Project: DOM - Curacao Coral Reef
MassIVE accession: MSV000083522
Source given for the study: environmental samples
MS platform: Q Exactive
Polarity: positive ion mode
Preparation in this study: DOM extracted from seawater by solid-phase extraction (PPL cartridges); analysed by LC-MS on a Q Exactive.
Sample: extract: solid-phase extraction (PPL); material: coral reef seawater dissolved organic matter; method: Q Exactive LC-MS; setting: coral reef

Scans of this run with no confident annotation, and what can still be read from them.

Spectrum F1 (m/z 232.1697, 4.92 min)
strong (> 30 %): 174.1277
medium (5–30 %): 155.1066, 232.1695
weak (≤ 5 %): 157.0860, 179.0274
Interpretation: Likely formula C15H21NO ([M+H]+, ion C15H22NO+).
Assigned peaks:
- 174.1277: C12H16N+ loss of C3H6O
- 232.1695: C15H22NO+ precursor

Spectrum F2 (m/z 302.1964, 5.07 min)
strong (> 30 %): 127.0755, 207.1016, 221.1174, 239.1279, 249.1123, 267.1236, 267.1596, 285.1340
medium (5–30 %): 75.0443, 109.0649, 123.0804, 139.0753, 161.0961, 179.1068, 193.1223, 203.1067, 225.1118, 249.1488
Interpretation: Best ion formula, uncertain: C15H28NO5+. This scan alone may not settle the call.
Assigned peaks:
- 75.0443: C3H7O2+
- 109.0649: C7H9O+
- 123.0804: C8H11O+
- 127.0755: C7H11O2+
- 139.0753: C8H11O2+
- 161.0961: C11H13O+
- 193.1223: C12H17O2+
- 203.1067: C13H15O2+ loss of C2H13NO3
- 207.1016: C12H15O3+ loss of C3H13NO2
- 221.1174: C13H17O3+ loss of C2H11NO2
- 225.1118: C12H17O4+ loss of C3H11NO
- 239.1279: C13H19O4+ loss of C2H9NO
- 249.1488: C15H21O3+ loss of 2 H2O + NH3
- 267.1596: C15H23O4+ loss of H2O + NH3

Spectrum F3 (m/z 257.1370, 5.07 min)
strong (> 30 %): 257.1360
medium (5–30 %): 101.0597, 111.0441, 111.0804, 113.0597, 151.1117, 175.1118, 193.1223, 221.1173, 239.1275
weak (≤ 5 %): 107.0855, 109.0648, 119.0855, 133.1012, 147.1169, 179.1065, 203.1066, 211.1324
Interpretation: Losses from the precursor: CH2O2 to 211.1324. Small ions: 151.1117 C10H15O+, 147.1169 C11H15+, 133.1012 C10H13+, 119.0855 C9H11+, 113.0597 C6H9O2+, 111.0804 C7H11O+, 111.0441 C6H7O2+, 109.0648 C7H9O+, 107.0855 C8H11+, 101.0597 C5H9O2+. Formula: undetermined. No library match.

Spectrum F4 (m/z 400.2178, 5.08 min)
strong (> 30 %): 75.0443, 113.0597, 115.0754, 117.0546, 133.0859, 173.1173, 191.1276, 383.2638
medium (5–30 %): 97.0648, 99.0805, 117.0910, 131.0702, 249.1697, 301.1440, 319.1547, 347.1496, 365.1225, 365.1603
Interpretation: [M+NH4]+ of C16H30O10; a weak lead is O=C(O)CCOCCOCCOCCOCCOCCOCCC(=O)O or something close to it.
Candidates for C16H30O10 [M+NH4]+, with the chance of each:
- O=C(O)CCOCCOCCOCCOCCOCCOCCC(=O)O: 0.27
- COC(=O)COCCOCCOCCOCCOCCOCC(=O)OC: 0.04
- something else: 0.69
Assigned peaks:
- 75.0443: C3H7O2+
- 97.0648: C6H9O+
- 99.0805: C6H11O+
- 113.0597: C6H9O2+
- 115.0754: C6H11O2+
- 117.0546: C5H9O3+
- 117.0910: C6H13O2+
- 131.0702: C6H11O3+
- 133.0859: C6H13O3+
- 173.1173: C9H17O3+
- 191.1276: C9H19O4+
- 249.1697: C12H25O5+

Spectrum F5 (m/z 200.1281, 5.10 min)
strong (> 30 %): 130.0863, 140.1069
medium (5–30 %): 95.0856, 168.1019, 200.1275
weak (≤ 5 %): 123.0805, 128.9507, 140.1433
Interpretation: Likely formula C10H17NO3 ([M+H]+, ion C10H18NO3+).
Candidates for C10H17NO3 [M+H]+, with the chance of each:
- 1-(butanoylamino)cyclopentane-1-carboxylic acid, CCCC(=O)NC1(C(=O)O)CCCC1: 0.42
- something else: 0.58
Assigned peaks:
- 95.0856: C7H11+
- 123.0805: C8H11O+ loss of C2H7NO2
- 130.0863: C6H12NO2+ loss of C4H6O
- 140.1069: C8H14NO+ loss of C2H4O2
- 168.1019: C9H14NO2+ loss of CH4O
- 200.1275: C10H18NO3+ precursor

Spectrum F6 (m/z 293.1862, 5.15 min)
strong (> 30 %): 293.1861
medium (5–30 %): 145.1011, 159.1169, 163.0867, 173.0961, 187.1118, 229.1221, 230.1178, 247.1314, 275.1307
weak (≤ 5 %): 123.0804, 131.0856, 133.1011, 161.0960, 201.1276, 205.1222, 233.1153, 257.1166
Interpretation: Best ion formula, uncertain: C16H25N2O3+.
Assigned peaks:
- 123.0804: C8H11O+
- 131.0856: C10H11+
- 133.1011: C10H13+
- 145.1011: C11H13+
- 159.1169: C12H15+
- 161.0960: C11H13O+
- 163.0867: C9H11N2O+
- 173.0961: C12H13O+
- 187.1118: C13H15O+
- 201.1276: C14H17O+ loss of C2H8N2O2
- 205.1222: C13H17O2+ loss of C3H8N2O
- 229.1221: C15H17O2+ loss of CH8N2O
- 230.1178: C14H16NO2+ loss of C2H9NO
- 293.1861: C16H25N2O3+ precursor

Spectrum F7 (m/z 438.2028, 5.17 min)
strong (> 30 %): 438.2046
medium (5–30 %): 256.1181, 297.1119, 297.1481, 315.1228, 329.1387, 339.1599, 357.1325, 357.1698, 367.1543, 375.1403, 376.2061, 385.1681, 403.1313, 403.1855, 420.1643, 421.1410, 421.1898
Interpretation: Formula: undetermined. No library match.

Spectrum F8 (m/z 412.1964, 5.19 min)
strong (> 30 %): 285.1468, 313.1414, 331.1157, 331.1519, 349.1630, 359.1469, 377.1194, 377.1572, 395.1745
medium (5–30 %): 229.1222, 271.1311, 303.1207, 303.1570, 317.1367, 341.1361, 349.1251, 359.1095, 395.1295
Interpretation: The ion is C20H30NO8+. This scan alone may not settle the call.

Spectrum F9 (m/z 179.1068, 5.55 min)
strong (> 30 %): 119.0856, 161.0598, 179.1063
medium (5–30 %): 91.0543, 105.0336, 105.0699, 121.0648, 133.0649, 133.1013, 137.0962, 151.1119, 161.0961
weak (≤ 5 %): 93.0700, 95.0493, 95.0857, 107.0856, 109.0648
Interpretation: The ion is C11H15O2+.
Assigned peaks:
- 91.0543: C7H7+ loss of C4H8O2
- 93.0700: C7H9+ loss of C4H6O2
- 105.0336: C7H5O+ loss of C4H10O
- 105.0699: C8H9+ loss of C3H6O2
- 107.0856: C8H11+ loss of C3H4O2
- 119.0856: C9H11+ loss of C2H4O2
- 121.0648: C8H9O+ loss of C3H6O
- 133.0649: C9H9O+ loss of C2H6O
- 133.1013: C10H13+ loss of CH2O2
- 137.0962: C9H13O+ loss of C2H2O
- 151.1119: C10H15O+ loss of CO
- 161.0961: C11H13O+ loss of H2O
- 179.1063: C11H15O2+ precursor

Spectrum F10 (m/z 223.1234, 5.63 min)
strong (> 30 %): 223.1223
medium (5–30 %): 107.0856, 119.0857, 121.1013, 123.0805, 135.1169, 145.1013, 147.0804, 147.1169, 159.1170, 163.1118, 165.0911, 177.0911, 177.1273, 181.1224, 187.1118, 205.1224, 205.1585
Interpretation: Small ions: 159.1170 C12H15+, 147.1169 C11H15+, 145.1013 C11H13+, 135.1169 C10H15+, 121.1013 C9H13+, 119.0857 C9H11+, 107.0856 C8H11+. Formula: undetermined. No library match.

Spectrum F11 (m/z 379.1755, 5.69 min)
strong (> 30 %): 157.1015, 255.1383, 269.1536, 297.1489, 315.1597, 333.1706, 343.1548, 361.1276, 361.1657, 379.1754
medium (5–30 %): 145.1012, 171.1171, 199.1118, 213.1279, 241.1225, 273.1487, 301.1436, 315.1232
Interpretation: Likely formula C20H26O7 ([M+H]+, ion C20H27O7+).
Assigned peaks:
- 145.1012: C11H13+
- 157.1015: C12H13+
- 171.1171: C13H15+
- 199.1118: C14H15O+
- 213.1279: C15H17O+
- 241.1225: C16H17O2+
- 255.1383: C17H19O2+
- 269.1536: C18H21O2+
- 273.1487: C17H21O3+
- 297.1489: C19H21O3+ loss of CH6O4
- 301.1436: C18H21O4+ loss of C2H6O3
- 315.1232: C18H19O5+ loss of C2H8O2
- 315.1597: C19H23O4+ loss of CH2O2 + H2O
- 333.1706: C19H25O5+ loss of CH2O2
- 343.1548: C20H23O5+ loss of 2 H2O
- 379.1754: C20H27O7+ precursor

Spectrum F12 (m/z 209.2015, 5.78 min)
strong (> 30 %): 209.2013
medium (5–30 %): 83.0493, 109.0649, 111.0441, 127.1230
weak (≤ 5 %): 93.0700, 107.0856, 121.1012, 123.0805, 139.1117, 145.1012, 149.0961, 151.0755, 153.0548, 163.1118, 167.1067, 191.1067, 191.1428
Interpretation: Best ion formula, uncertain: C13H25N2+. This spectrum alone may not be enough to confirm it.

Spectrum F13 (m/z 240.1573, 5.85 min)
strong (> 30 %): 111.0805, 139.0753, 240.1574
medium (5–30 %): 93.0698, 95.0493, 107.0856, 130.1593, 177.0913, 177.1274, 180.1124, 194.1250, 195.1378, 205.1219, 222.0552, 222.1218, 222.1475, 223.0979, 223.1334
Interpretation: Losses from the precursor: H2O to 222.1475. Small ions: 130.1593 C8H20N+. Formula: undetermined. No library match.

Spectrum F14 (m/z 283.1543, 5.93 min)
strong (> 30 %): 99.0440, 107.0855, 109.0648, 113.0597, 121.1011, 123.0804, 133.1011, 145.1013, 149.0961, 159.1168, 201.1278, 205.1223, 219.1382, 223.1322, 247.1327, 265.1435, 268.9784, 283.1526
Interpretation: [M+H]+ of C15H22O5; probably artemisinin, CC1CCC2C(C)C(=O)OC3OC4(C)CCC1C32OO4 or a near isomer.
Candidates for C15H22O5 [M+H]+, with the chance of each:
- artemisinin, CC1CCC2C(C)C(=O)OC3OC4(C)CCC1C32OO4: 0.45
- CC1CCC2CC(=O)OC3(C)OC4(C)CCC1C23OO4: 0.13
- CC1C(=O)OC2OC3(C)CCC4(C)CCCC1C24OO3: 0.07
- CCC12CCC3C(C)CCC4CC(=O)OC(O1)C43OO2: 0.07
- CC1COC2OC3(C)CCC4C(C)C(=O)CC1C24OO3: 0.06
- something else: 0.22
Assigned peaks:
- 99.0440: C5H7O2+
- 107.0855: C8H11+
- 109.0648: C7H9O+
- 113.0597: C6H9O2+
- 121.1011: C9H13+
- 123.0804: C8H11O+
- 133.1011: C10H13+
- 145.1013: C11H13+
- 149.0961: C10H13O+
- 159.1168: C12H15+
- 201.1278: C14H17O+ loss of CH6O4
- 205.1223: C13H17O2+ loss of C2H6O3
- 219.1382: C14H19O2+ loss of CH2O2 + H2O
- 223.1322: C13H19O3+ loss of C2H4O2
- 247.1327: C15H19O3+ loss of 2 H2O
- 265.1435: C15H21O4+ loss of H2O
- 283.1526: C15H23O5+ precursor

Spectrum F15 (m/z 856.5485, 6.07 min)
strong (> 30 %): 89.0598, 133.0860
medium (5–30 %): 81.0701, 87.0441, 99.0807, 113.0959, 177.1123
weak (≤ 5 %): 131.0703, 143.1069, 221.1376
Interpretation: Best ion formula, uncertain: C38H82NO19+. Class: Organooxygen compounds.
Candidates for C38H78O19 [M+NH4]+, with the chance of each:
- CCC(CO)(COCCOCCOCCOCCOCCOCCOCCOCCO)COCCOCCOCCOCCOCCOCCOCCOCCO (in silico): 0.08
- OCCOCCOCCOCCOCCOCCOCCOCCOCCCCOCCOCCOCCOCCOCCOCCOCCOCCOCCO: 0.04
- something else: 0.88
Assigned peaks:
- 81.0701: C6H9+
- 87.0441: C4H7O2+
- 89.0598: C4H9O2+
- 99.0807: C6H11O+
- 113.0959: C7H13O+
- 131.0703: C6H11O3+
- 133.0860: C6H13O3+
- 143.1069: C8H15O2+
- 177.1123: C8H17O4+

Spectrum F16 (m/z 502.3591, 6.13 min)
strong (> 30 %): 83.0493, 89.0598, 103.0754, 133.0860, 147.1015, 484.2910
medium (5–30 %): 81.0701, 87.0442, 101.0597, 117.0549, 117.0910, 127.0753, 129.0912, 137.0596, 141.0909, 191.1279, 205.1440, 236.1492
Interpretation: Best ion formula, uncertain: C23H52NO10+.
Assigned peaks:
- 81.0701: C6H9+
- 83.0493: C5H7O+
- 87.0442: C4H7O2+
- 89.0598: C4H9O2+
- 101.0597: C5H9O2+
- 103.0754: C5H11O2+
- 117.0549: C5H9O3+
- 117.0910: C6H13O2+
- 127.0753: C7H11O2+
- 129.0912: C7H13O2+
- 133.0860: C6H13O3+
- 137.0596: C8H9O2+
- 141.0909: C8H13O2+
- 147.1015: C7H15O3+
- 191.1279: C9H19O4+
- 205.1440: C10H21O4+
- 236.1492: C10H22NO5+

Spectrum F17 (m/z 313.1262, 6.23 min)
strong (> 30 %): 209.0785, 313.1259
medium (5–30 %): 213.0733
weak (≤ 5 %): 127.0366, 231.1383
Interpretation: Likely formula C13H22O7 ([M+Na]+, ion C13H22NaO7+).
Candidates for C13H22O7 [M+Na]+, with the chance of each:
- COC(=O)CC(C)OC(=O)CC(C)OC(=O)CC(C)O: 0.10
- something else: 0.90
Assigned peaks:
- 127.0366: C4H8NaO3+
- 209.0785: C9H14NaO4+
- 213.0733: C8H14NaO5+
- 313.1259: C13H22NaO7+ precursor

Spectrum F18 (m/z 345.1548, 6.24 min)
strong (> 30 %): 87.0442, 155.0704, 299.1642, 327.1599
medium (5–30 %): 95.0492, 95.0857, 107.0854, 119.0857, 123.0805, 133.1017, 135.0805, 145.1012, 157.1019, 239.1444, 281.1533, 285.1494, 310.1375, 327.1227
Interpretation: Best ion formula, uncertain: C16H25O8+.
Assigned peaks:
- 87.0442: C4H7O2+
- 95.0492: C6H7O+
- 95.0857: C7H11+
- 107.0854: C8H11+
- 119.0857: C9H11+
- 123.0805: C8H11O+
- 133.1017: C10H13+
- 135.0805: C9H11O+
- 145.1012: C11H13+
- 155.0704: C8H11O3+
- 157.1019: C12H13+

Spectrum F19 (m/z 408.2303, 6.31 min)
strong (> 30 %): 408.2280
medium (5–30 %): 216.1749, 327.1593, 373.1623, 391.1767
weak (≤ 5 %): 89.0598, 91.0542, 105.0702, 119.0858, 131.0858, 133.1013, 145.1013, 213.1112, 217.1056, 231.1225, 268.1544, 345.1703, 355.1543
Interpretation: Small ions: 145.1013 C11H13+, 133.1013 C10H13+, 131.0858 C10H11+, 119.0858 C9H11+, 105.0702 C8H9+, 91.0542 C7H7+, 89.0598 C4H9O2+. Often a marker: 89.0598 (polyethylene glycol unit); isomers are possible. Formula: undetermined. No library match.

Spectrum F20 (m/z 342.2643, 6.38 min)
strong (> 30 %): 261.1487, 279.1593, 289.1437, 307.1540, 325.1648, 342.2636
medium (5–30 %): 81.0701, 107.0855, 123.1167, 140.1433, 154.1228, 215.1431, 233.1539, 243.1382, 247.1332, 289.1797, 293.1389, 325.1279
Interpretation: Best ion formula, uncertain: C19H36NO4+. Some main peaks are unassigned, so the spectrum may be mixed.

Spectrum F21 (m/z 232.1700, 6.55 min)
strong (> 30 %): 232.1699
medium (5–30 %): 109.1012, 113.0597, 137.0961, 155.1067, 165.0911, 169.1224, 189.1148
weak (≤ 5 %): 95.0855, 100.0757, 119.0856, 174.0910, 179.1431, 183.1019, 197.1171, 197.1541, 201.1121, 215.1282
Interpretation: Best ion formula, uncertain: C15H22NO+.

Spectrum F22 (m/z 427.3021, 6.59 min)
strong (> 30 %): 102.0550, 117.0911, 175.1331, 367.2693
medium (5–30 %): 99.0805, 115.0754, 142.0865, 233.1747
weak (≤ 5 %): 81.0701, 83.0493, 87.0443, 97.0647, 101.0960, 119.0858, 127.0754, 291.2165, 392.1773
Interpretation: Small ions: 142.0865 C7H12NO2+, 117.0911 C6H13O2+, 115.0754 C6H11O2+, 102.0550 C4H8NO2+, 99.0805 C6H11O+. Formula candidates: C19H43N2O8+ (97% of fragment height). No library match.

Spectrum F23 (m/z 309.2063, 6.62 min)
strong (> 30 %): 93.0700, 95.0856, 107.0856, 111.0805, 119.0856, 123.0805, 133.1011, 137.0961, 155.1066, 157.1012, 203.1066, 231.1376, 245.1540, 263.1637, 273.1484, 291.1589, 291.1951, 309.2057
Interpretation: Best ion formula, uncertain: C18H29O4+.
Assigned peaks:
- 93.0700: C7H9+
- 95.0856: C7H11+
- 107.0856: C8H11+
- 111.0805: C7H11O+
- 119.0856: C9H11+
- 123.0805: C8H11O+
- 133.1011: C10H13+
- 137.0961: C9H13O+
- 155.1066: C9H15O2+
- 157.1012: C12H13+
- 231.1376: C15H19O2+ loss of C3H10O2
- 245.1540: C16H21O2+ loss of C2H8O2
- 263.1637: C16H23O3+ loss of C2H6O
- 291.1951: C18H27O3+ loss of H2O
- 309.2057: C18H29O4+ precursor

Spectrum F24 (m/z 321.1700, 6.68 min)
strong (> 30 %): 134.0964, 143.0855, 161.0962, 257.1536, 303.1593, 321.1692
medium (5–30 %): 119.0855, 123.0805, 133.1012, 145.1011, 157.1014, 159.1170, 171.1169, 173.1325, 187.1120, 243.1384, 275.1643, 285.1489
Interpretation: Likely formula C18H24O5 ([M+H]+, ion C18H25O5+).
Assigned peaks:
- 119.0855: C9H11+
- 123.0805: C8H11O+
- 133.1012: C10H13+
- 143.0855: C11H11+
- 145.1011: C11H13+
- 157.1014: C12H13+
- 159.1170: C12H15+
- 161.0962: C11H13O+
- 171.1169: C13H15+
- 173.1325: C13H17+
- 187.1120: C13H15O+
- 243.1384: C16H19O2+ loss of C2H6O3
- 257.1536: C17H21O2+ loss of CH2O2 + H2O
- 275.1643: C17H23O3+ loss of CH2O2
- 285.1489: C18H21O3+ loss of 2 H2O
- 303.1593: C18H23O4+ loss of H2O
- 321.1692: C18H25O5+ precursor

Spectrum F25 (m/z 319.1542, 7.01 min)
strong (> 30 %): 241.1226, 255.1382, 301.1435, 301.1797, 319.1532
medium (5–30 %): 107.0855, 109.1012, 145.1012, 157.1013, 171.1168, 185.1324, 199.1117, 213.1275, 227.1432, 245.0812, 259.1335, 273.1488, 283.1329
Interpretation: Likely formula C18H22O5 ([M+H]+, ion C18H23O5+).
Assigned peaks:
- 107.0855: C8H11+
- 109.1012: C8H13+
- 145.1012: C11H13+
- 157.1013: C12H13+
- 171.1168: C13H15+
- 185.1324: C14H17+
- 199.1117: C14H15O+
- 213.1275: C15H17O+
- 227.1432: C16H19O+ loss of C2H4O4
- 241.1226: C16H17O2+ loss of C2H6O3
- 245.0812: C14H13O4+ loss of C4H10O
- 255.1382: C17H19O2+ loss of CH2O2 + H2O
- 259.1335: C16H19O3+ loss of C2H4O2
- 273.1488: C17H21O3+ loss of CH2O2
- 283.1329: C18H19O3+ loss of 2 H2O
- 301.1435: C18H21O4+ loss of H2O
- 319.1532: C18H23O5+ precursor
